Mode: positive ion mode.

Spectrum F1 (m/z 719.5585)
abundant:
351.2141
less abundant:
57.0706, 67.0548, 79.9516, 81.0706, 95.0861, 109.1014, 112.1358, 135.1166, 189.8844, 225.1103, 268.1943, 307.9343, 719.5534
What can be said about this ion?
Tentative composition C40H80O8P+. A better scan would help confirm this. Retention time: 1325 s.

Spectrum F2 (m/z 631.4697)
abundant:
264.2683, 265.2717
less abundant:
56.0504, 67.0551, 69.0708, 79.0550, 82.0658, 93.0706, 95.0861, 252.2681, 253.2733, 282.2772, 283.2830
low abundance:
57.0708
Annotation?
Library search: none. No formula scored well. Fragments with one fitting formula: 95.0861 C7H11+, 93.0706 C7H9+, 82.0658 C5H8N+, 79.0550 C6H7+. Retention time: 1396 s.

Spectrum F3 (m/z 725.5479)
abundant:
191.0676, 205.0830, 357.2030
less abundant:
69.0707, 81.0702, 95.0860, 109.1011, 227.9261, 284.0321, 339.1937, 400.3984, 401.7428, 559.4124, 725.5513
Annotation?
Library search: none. No formula scored well. Fragments with one fitting formula: 95.0860 C7H11+, 81.0702 C6H9+. Retention time: 1338 s.

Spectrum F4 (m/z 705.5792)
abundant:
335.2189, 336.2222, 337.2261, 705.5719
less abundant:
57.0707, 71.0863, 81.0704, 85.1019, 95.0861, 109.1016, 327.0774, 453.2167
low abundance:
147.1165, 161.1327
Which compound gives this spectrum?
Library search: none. No formula scored well. Fragments with one fitting formula: 109.1016 C8H13+, 95.0861 C7H11+, 85.1019 C6H13+, 81.0704 C6H9+, 71.0863 C5H11+. Retention time: 1379 s.

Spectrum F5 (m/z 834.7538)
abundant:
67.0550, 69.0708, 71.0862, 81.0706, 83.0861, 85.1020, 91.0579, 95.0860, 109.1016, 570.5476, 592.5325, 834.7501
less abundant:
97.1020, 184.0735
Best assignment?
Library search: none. No formula scored well. Fragments with one fitting formula: 109.1016 C8H13+, 97.1020 C7H13+, 95.0860 C7H11+, 85.1020 C6H13+, 83.0861 C6H11+, 81.0706 C6H9+, 71.0862 C5H11+. Retention time: 1386 s.

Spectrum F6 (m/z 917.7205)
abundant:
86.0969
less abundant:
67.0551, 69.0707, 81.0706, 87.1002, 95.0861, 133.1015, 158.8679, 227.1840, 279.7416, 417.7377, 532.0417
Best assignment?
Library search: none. No formula scored well. Fragments with one fitting formula: 133.1015 C10H13+, 95.0861 C7H11+, 86.0969 C5H12N+, 81.0706 C6H9+. Possible markers: 86.0969 (leucine or isoleucine immonium). Retention time: 1403 s.

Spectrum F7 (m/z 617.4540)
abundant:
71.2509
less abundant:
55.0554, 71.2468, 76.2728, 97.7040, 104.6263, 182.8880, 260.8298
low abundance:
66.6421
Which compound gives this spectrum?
Tentative composition C34H66O7P+. A better scan would help confirm this. Some main peaks are unassigned, so the spectrum may be mixed. Retention time: 1391 s.

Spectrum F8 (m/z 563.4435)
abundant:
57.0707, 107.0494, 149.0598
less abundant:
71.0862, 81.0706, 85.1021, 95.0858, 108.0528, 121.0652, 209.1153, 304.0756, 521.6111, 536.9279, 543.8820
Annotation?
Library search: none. No formula scored well. Fragments with one fitting formula: 121.0652 C8H9O+, 107.0494 C7H7O+, 95.0858 C7H11+, 81.0706 C6H9+, 71.0862 C5H11+. Retention time: 1328 s.

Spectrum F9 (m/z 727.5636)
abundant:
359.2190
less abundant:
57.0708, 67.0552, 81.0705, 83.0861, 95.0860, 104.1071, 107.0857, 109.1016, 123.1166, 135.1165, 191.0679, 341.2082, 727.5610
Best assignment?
Tentative composition C47H76NaO4+. Retention time: 1346 s.

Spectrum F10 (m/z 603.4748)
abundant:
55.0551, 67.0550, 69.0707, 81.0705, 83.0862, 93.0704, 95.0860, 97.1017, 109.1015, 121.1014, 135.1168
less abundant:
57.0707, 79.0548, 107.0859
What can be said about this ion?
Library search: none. No formula scored well. Fragments with one fitting formula: 121.1014 C9H13+, 109.1015 C8H13+, 107.0859 C8H11+, 97.1017 C7H13+, 95.0860 C7H11+, 93.0704 C7H9+, 83.0862 C6H11+, 81.0705 C6H9+, 79.0548 C6H7+. Retention time: 1324 s.

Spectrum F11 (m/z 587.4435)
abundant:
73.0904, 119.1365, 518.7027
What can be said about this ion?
Tentative composition C33H64O6P+. A better scan would help confirm this. Retention time: 1296 s.

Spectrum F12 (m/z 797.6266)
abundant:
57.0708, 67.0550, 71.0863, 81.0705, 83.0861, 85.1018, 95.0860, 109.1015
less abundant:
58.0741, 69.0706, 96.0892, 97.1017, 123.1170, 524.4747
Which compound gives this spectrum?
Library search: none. No formula scored well. Fragments with one fitting formula: 123.1170 C9H15+, 109.1015 C8H13+, 97.1017 C7H13+, 95.0860 C7H11+, 85.1018 C6H13+, 83.0861 C6H11+, 81.0705 C6H9+, 71.0863 C5H11+, 69.0706 C5H9+. Retention time: 1407 s.

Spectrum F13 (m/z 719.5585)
abundant:
191.1045 [C10H16NaO2+], 263.1249, 631.4707 [C40H64NaO4+ loss of C5H12O]
less abundant:
67.0550 [C5H7+], 81.0705 [C6H9+], 83.0109 [C2H4NaO2+], 95.0858 [C7H11+], 109.1012 [C8H13+], 133.1011 [C10H13+], 147.1167 [C11H15+], 161.1324 [C12H17+], 195.0992 [C9H16NaO3+], 333.2036, 351.2141
Identity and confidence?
Tentative composition C45H76NaO5+. Estimated probability 0.55. Retention time: 1350 s.

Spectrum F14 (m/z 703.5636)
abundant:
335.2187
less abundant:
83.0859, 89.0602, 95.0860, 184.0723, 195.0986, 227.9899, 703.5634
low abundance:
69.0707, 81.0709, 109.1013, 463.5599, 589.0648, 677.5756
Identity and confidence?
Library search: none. No formula scored well. Fragments with one fitting formula: 95.0860 C7H11+, 89.0602 C4H9O2+, 83.0859 C6H11+. Retention time: 1392 s.

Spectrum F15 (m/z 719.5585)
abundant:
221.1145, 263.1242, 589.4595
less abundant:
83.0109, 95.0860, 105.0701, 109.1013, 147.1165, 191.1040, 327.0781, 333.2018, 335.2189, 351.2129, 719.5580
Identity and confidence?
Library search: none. No formula scored well. Fragments with one fitting formula: 109.1013 C8H13+, 105.0701 C8H9+, 95.0860 C7H11+. Retention time: 1371 s.

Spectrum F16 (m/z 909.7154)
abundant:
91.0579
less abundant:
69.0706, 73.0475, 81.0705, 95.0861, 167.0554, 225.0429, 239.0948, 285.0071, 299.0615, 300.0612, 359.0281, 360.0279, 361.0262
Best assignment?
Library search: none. No formula scored well. Fragments with one fitting formula: 95.0861 C7H11+, 81.0705 C6H9+, 69.0706 C5H9+. Retention time: 1372 s.

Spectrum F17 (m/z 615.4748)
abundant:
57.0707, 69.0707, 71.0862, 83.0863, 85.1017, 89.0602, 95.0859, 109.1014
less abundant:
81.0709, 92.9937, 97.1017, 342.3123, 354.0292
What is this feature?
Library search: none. No formula scored well. Fragments with one fitting formula: 109.1014 C8H13+, 97.1017 C7H13+, 95.0859 C7H11+, 89.0602 C4H9O2+, 85.1017 C6H13+, 83.0863 C6H11+, 71.0862 C5H11+. Possible markers: 89.0602 (polyethylene glycol unit). Retention time: 1391 s.

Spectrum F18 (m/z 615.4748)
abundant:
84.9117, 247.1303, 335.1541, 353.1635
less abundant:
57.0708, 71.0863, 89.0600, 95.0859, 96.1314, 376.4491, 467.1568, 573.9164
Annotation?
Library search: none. No formula scored well. Fragments with one fitting formula: 95.0859 C7H11+, 89.0600 C4H9O2+, 71.0863 C5H11+. Possible markers: 89.0600 (polyethylene glycol unit). Retention time: 1297 s.

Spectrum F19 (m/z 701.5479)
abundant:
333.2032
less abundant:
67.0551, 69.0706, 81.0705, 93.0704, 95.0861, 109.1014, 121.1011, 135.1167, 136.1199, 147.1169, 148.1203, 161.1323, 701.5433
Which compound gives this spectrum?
Tentative composition C45H74NaO4+. Retention time: 1379 s.

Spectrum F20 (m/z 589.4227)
abundant:
69.0707 [C5H9+], 81.0707 [C6H9+], 85.0201, 90.9987, 155.8491, 364.3881
Which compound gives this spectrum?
A weak lead: PA 29:0, C32H63O8P, [M+H-H2O]+. A better scan would help confirm this. Estimated probability 0.68. Retention time: 1333 s.

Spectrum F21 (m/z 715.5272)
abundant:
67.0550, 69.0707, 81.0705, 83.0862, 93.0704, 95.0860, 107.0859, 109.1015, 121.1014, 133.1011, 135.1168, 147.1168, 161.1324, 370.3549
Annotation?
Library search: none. No formula scored well. Fragments with one fitting formula: 121.1014 C9H13+, 109.1015 C8H13+, 107.0859 C8H11+, 95.0860 C7H11+, 93.0704 C7H9+, 83.0862 C6H11+, 81.0705 C6H9+. Retention time: 1350 s.

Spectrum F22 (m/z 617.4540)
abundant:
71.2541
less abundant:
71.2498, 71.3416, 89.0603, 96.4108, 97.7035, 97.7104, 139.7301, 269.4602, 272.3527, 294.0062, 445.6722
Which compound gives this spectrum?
Tentative composition C34H66O7P+. A better scan would help confirm this. Some main peaks are unassigned, so the spectrum may be mixed. Retention time: 1361 s.

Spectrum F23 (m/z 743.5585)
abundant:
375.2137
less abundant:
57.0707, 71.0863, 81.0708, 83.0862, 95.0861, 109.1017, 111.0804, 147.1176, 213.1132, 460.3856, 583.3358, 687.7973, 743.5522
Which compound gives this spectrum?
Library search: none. No formula scored well. Fragments with one fitting formula: 147.1176 C11H15+, 109.1017 C8H13+, 95.0861 C7H11+, 83.0862 C6H11+. Retention time: 1317 s.

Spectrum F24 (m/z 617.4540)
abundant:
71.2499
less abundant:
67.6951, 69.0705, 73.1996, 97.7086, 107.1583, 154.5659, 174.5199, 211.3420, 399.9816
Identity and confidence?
Tentative composition C34H66O7P+. A better scan would help confirm this. Some main peaks are unassigned, so the spectrum may be mixed. Retention time: 1400 s.

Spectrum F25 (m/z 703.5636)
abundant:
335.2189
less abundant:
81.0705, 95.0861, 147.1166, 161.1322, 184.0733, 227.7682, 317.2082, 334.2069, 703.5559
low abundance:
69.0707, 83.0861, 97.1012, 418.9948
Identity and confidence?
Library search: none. No formula scored well. Fragments with one fitting formula: 95.0861 C7H11+, 81.0705 C6H9+. Retention time: 1333 s.

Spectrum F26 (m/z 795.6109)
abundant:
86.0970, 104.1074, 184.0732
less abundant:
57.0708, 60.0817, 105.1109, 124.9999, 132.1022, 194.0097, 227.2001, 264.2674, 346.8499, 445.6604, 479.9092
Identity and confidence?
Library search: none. No formula scored well. Fragments with one fitting formula: 132.1022 C6H14NO2+, 104.1074 C5H14NO+, 86.0970 C5H12N+. Possible markers: 104.1074 (choline). Retention time: 1335 s.

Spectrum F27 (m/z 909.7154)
abundant:
67.0550 [C5H7+], 69.0707 [C5H9+], 71.0862 [C5H11+], 81.0705 [C6H9+], 83.0861 [C6H11+], 85.1019 [C6H13+], 93.0704 [C7H9+], 95.0860 [C7H11+], 97.1016 [C7H13+], 109.1015 [C8H13+], 121.1015 [C9H13+], 603.5370 [C39H71O4+], 605.5497 [C37H74NaO4+], 627.5364
Which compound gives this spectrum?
Tentative composition C55H98NaO8+. Retention time: 1352 s.

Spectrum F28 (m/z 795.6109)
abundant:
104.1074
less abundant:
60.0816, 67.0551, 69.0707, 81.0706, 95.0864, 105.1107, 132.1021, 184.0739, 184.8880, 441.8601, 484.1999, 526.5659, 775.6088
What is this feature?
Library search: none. No formula scored well. Fragments with one fitting formula: 132.1021 C6H14NO2+, 104.1074 C5H14NO+, 95.0864 C7H11+, 81.0706 C6H9+. Possible markers: 104.1074 (choline). Retention time: 1359 s.

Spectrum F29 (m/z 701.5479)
abundant:
333.2029
less abundant:
57.0709 [C4H9+], 69.0706 [C5H9+], 71.0863 [C5H11+], 81.0705 [C6H9+], 93.0703 [C7H9+], 95.0860 [C7H11+], 109.1015 [C8H13+], 121.1019 [C9H13+], 133.1009 [C10H13+], 135.1162, 147.1167 [C11H15+], 161.1323 [C12H17+], 701.5431 [C45H74NaO4+ precursor]
What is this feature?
Tentative composition C45H74NaO4+. Estimated probability 0.61. Retention time: 1324 s.

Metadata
Species: Homo sapiens
Instrument: Q Exactive Plus
Study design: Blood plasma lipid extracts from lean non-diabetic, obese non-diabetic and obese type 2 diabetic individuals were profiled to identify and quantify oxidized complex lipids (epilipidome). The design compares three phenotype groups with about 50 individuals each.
Material: blood plasma
Extract: MTBE/methanol
Clinical group: lean, no diabetes
Title: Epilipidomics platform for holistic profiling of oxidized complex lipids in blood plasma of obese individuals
